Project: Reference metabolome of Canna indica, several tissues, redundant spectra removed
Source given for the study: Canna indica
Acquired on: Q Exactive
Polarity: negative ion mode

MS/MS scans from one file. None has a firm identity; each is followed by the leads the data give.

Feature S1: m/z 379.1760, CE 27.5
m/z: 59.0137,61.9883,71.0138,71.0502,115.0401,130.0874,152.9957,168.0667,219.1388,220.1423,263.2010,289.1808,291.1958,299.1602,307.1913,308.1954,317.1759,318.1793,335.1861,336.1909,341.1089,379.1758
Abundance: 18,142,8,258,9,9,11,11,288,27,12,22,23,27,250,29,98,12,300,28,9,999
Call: Ion formula C20H27O7-; adduct and structure open.

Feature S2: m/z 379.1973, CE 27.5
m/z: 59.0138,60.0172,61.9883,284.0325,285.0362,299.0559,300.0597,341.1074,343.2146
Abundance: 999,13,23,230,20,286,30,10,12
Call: Ion formula probably C17H31O9-. Estimated probability 0.74.
Assigned peaks: 59.0138 C2H3O2-

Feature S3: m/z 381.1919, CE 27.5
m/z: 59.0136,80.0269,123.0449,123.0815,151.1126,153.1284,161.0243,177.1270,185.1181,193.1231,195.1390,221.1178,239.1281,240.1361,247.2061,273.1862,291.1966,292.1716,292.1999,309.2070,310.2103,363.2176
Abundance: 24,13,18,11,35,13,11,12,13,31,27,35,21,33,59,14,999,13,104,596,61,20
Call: Likely formula C20H30O7 ([M-H]-, ion C20H29O7-).
